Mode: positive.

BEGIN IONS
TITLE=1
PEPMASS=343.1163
107.0488 100 C7H7O+
108.0532 7
177.0540 27 C10H9O3+
178.0565 3
191.0699 7 C11H11O3+
219.0638 30 C12H11O4+
220.0683 4
237.0748 37 C12H13O5+
238.0785 5
249.0756 2
279.1019 2
297.1114 10 C18H17O4+ (loss of CH2O2)
325.1031 4
END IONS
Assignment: Likely formula C19H18O6 ([M+H]+, ion C19H19O6+). Retention 198 s.

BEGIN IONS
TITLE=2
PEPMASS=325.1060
89.0563 4
107.0487 33 C7H7O+
108.0764 4
132.1002 4
156.1019 6
161.0538 4
163.0734 4
166.0838 10
167.0872 4
168.1021 18
171.1133 4
180.1014 14
191.0674 12
209.0843 4
219.0642 100 C12H11O4+
220.0689 16
221.0695 3
237.0921 3
255.0973 4
265.0883 5
265.1456 4
289.1685 5
297.1102 24 C18H17O4+ (loss of CO)
305.1813 4
309.2180 4
323.1479 4
323.1804 4
325.1051 17 C19H17O5+ (precursor)
END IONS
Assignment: Ion formula probably C19H17O5+. This scan alone may not settle the call. Retention 199 s.

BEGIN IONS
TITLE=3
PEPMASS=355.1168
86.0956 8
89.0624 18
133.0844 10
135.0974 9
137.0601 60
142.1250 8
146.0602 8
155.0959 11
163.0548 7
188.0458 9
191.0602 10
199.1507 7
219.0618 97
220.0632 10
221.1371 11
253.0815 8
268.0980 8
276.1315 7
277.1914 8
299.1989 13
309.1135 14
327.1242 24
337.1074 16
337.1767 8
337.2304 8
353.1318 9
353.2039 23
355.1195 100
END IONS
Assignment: Likely formula C20H18O6 ([M+H]+, ion C20H19O6+). Retention 201 s.

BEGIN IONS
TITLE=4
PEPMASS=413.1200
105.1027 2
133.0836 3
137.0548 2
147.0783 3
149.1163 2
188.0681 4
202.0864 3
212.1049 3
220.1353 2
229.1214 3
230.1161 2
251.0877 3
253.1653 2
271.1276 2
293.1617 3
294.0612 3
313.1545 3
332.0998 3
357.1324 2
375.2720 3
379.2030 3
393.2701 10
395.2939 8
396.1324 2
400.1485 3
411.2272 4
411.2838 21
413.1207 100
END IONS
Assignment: Ion formula probably C20H22NaO8+. Retention 202 s.

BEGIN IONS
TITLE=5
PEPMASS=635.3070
89.0599 11
105.9121 2
133.0845 15
164.0698 4
175.0999 3
177.1122 8
209.1030 3
212.1275 2
213.0782 2
227.0835 3
265.1549 3
269.1289 6 C16H17N2O2+
270.1356 5
271.1053 3
283.1427 4
299.1429 3
303.1693 6 C17H23N2O3+
343.1639 100 C19H23N2O4+
344.1698 24
375.2064 3
393.1971 3
466.2333 5
467.2402 5
510.2090 3
619.2250 3
623.3613 4
633.3409 63
635.3052 44 C34H43N4O8+ (precursor)
END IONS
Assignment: Ion formula probably C34H43N4O8+. The call may need more than this one scan. Retention 204 s.

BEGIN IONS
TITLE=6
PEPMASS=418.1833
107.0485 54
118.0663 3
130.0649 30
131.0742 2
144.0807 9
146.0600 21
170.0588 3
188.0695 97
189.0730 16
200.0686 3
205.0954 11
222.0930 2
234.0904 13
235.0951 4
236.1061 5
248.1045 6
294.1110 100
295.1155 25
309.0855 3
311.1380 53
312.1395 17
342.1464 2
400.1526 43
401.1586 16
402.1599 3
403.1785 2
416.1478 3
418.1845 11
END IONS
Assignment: Fragments with one fitting formula: 144.0807 C10H10N+, 130.0649 C9H8N+. Commonly read as 130.0649 (indole methylene), though other structures fit. Retention 210 s.

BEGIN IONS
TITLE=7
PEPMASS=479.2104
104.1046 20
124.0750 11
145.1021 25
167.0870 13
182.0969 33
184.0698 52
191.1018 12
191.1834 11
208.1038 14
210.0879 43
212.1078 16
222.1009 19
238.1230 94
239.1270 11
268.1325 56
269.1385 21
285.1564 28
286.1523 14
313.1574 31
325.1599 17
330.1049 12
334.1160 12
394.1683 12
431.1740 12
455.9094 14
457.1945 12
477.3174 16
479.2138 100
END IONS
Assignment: Fragments with one fitting formula: 145.1021 C11H13+. Retention 243 s.

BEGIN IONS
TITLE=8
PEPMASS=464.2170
89.0632 4
124.0778 7
130.0627 9
134.0801 5 C5H12NO3+
166.0870 11 C9H12NO2+
181.1013 4 C14H13+
211.1393 5
236.1308 6
245.1114 3
251.1798 4
253.1393 4
288.1356 3
295.1436 100 C18H19N2O2+
296.1465 24
297.1392 3
335.1635 9 C22H23O3+
336.1804 4 C18H26NO5+
362.1850 4
364.2316 3
371.2494 4
389.2500 3
405.1458 3
429.2570 4
430.3318 4
443.2378 4
457.2360 4
461.2512 3
461.2817 4
END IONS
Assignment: Ion formula probably C26H30N3O5+. Retention 246 s.

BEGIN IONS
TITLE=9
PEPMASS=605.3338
89.0586 4
133.0851 3
166.0860 4
177.1122 3
180.1020 4 C10H14NO2+
215.1218 2
230.1421 3
243.1489 22 C15H19N2O+
244.1522 4
301.1525 9 C17H21N2O3+
302.1619 23
303.1698 100 C17H23N2O3+
304.1718 14
END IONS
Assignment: Ion formula probably C34H45N4O6+. Another ion of the same compound would help confirm this. Retention 258 s.

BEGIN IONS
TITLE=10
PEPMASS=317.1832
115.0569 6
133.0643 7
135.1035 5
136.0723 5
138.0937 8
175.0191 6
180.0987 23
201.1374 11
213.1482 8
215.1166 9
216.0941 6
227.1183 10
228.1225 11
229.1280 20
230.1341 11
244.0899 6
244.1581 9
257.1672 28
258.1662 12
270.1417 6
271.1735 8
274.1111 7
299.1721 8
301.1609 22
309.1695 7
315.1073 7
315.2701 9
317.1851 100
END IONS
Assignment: Neutral losses: H2O to 299.1721. Retention 268 s.

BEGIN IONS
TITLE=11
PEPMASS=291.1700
94.0652 7 C6H8N+
95.0835 7
113.9646 9
129.0681 7
133.1031 10
139.0981 12
154.1300 13
155.1089 11
166.0852 100 C9H12NO2+
167.0919 8
172.0972 8 C8H14NO3+
173.0177 7
184.1675 9
188.0647 9
197.0916 8 C9H13N2O3+ (loss of C7H10)
213.1439 8
214.1547 9
216.0860 13
227.1399 11 C11H19N2O3+ (loss of C5H4)
229.1704 9 C15H21N2+ (loss of CH2O3)
246.1638 8
252.1166 10
266.9153 10
272.2463 11
273.1827 9
274.0991 8
287.1260 7
291.1699 24 C16H23N2O3+ (precursor)
END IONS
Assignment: Likely formula C16H22N2O3 ([M+H]+, ion C16H23N2O3+). Retention 270 s.

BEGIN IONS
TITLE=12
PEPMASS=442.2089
87.0470 5
95.0825 6
101.0626 4
109.1041 5
133.1030 5
137.0603 4 C8H9O2+
143.1068 9 C8H15O2+
166.0898 6
177.1133 6
188.0177 5
188.0650 8
194.1512 5 C10H21NNaO+
196.1098 4 C12H15NNa+
199.1250 4
214.1588 4 C15H20N+
240.1195 4
241.1775 5
292.1798 5
298.1760 6 C17H25NNaO2+
301.1581 4 C22H21O+
313.1499 7 C16H22N2NaO3+
317.1242 23 C18H18N2NaO2+
366.3006 5
373.2721 4
439.1905 7
440.1183 5
440.1409 7
442.2071 100 C25H29N3NaO3+ (precursor)
END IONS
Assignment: Likely formula C25H29N3O3 ([M+Na]+, ion C25H29N3NaO3+). Another ion of the same compound would help confirm this. Retention 272 s.

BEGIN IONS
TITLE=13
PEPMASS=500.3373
110.0601 20 C6H8NO+
128.0610 9
133.1022 16
147.1128 10
157.1200 10
159.1166 25 C12H15+
165.0675 11
171.1412 10
184.1161 9
185.1347 18
192.0993 22
199.1526 13
201.1578 13
213.1631 13 C16H21+
295.2042 17 C21H27O+
300.2027 9
319.2415 15 C24H31+
336.1974 11
337.2527 53 C24H33O+
338.2541 20
382.6566 10
446.3031 100 C30H40NO2+ (loss of 3 H2O)
447.3033 23
464.3166 28 C30H42NO3+ (loss of 2 H2O)
465.3191 9
482.3415 21
497.3557 10
498.2400 13
END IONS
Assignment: Ion formula probably C30H46NO5+. Class: Steroids and steroid derivatives. Retention 276 s.
Ranked candidates for C30H45NO5 [M+H]+: CC(CCC(=O)Nc1ccc(O)cc1)C1CCC2C3C(O)CC4CC(O)CCC4(C)C3CC(O)C12C (0.21); CC(CCC(=O)Nc1cccc(O)c1)C1CCC2C3C(O)CC4CC(O)CCC4(C)C3CC(O)C12C (0.06); not listed (0.73)

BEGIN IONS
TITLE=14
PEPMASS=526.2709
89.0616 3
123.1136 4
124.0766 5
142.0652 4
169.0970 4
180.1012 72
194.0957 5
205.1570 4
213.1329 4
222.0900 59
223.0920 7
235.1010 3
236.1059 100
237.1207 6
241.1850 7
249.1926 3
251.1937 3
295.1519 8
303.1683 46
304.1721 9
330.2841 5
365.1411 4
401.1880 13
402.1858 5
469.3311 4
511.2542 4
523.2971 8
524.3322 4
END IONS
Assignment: Fragments with one fitting formula: 124.0766 C7H10NO+. Retention 284 s.

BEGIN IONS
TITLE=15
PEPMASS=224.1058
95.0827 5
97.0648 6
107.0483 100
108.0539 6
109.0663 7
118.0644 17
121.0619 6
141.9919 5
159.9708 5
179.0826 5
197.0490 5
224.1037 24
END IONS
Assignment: Ranked ion formulas (unconfirmed): C15H14NO+ (47% of fragment height). The first would be C15H13NO as [M+H]+. Assuming C15H14NO+: assigned ions: 118.0644 C8H8N+, 107.0483 C7H7O+, 97.0648 C6H9O+. Retention 285 s.

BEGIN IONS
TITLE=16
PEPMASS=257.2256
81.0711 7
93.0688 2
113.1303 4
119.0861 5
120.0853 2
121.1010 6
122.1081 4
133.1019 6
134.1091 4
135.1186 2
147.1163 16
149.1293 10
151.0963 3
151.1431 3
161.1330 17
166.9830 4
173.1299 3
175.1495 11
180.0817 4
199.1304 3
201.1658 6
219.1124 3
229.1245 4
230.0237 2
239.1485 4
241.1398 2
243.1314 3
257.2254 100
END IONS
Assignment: Ion formula probably C19H29+. May be an in-source fragment. Retention 320 s.

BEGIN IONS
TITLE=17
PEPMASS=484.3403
107.0857 15 C8H11+
110.0590 29 C6H8NO+
136.0391 15 C7H6NO2+
156.0781 13
162.1262 14 C11H16N+
173.1316 14 C13H17+
187.1476 14 C14H19+
201.1573 15
215.1762 13
238.1960 13
247.1689 18 C16H23O2+
297.2560 17 C22H33+
309.2575 26 C23H33+
313.2730 42 C19H37O3+
337.2473 20
338.2578 15
355.2578 28
373.2668 13
380.2925 16 C26H38NO+
401.1608 17
413.2735 13
419.1721 14
437.1922 24
448.3188 100 C30H42NO2+ (loss of 2 H2O)
449.3260 30
466.3299 33 C30H44NO3+ (loss of H2O)
482.2894 14
482.3269 44
END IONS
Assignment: Ion formula probably C30H46NO4+. Retention 344 s.
Ranked candidates for C30H45NO4 [M+H]+: CC(CCC(=O)Nc1ccccc1)C1CCC2C3C(O)CC4CC(O)CCC4(C)C3CC(O)C12C (0.19); not listed (0.81)

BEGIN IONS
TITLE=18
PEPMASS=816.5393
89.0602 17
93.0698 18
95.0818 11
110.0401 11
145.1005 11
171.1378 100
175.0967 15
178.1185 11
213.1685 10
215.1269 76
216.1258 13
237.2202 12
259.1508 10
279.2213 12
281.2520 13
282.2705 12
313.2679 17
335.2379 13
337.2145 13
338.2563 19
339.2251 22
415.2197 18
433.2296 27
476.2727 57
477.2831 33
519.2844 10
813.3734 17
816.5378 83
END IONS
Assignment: Fragments with one fitting formula: 145.1005 C11H13+, 93.0698 C7H9+, 89.0602 C4H9O2+. Commonly read as 89.0602 (polyethylene glycol unit), though other structures fit. Retention 350 s.

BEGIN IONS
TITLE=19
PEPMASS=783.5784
89.0590 4
133.0861 4
146.0961 4
227.1396 5
227.1991 7 C14H27O2+
319.2469 4 C17H35O5+
337.2572 10 C17H37O6+
355.2633 100 C24H35O2+
356.2678 33
357.2775 29 C24H37O2+
358.2799 5
373.2739 7 C24H37O3+
603.1365 4
711.5353 5 C48H71O4+ (loss of H8O4)
712.5380 4
723.4023 4
729.5430 13 C48H73O5+ (loss of 3 H2O)
730.5457 4
747.5521 12 C48H75O6+ (loss of 2 H2O)
748.5533 7
765.5623 13 C48H77O7+ (loss of H2O)
766.5703 6
779.4797 9
780.4775 9
780.5313 5
781.4453 6
781.4962 9
783.5849 9
END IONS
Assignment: Tentatively CC(CCC(=O)O)C1CCC2C3C(O)CC4CC(OC(=O)CCC(C)C5CCC6C7C(O)CC8CC(O)CCC8(C)C7CC(O)C56C)CCC4(C)C3CCC12C or a related isomer (C48H78O8, [M+H]+). Retention 402 s.
Ranked candidates for C48H78O8 [M+H]+: CC(CCC(=O)O)C1CCC2C3C(O)CC4CC(OC(=O)CCC(C)C5CCC6C7C(O)CC8CC(O)CCC8(C)C7CC(O)C56C)CCC4(C)C3CCC12C (0.42); CC(CCC(=O)OC1CCC2(C)C(C1)CC(O)C1C2CC(O)C2(C)C(C(C)CCC(=O)O)CCC12)C1CCC2C3CCC4CC(O)CCC4(C)C3CC(O)C12C (0.12); CC(CCC(=O)OC1CCC2(C)C(C1)CC(O)C1C2CC(O)C2(C)C(C(C)CCC(=O)O)CCC12)C1CCC2C3C(O)CC4CC(O)CCC4(C)C3CCC12C (0.07); not listed (0.39)

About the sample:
Organism or sample type: Homo sapiens
Instrument: maXis impact HD
Study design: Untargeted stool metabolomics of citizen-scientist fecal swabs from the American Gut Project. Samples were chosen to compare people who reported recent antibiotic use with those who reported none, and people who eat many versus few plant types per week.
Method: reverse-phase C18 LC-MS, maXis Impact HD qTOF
Material: stool (fecal swab)
Extract: 90% ethanol-water
Study: American Gut Phase 1 - Metabolomics
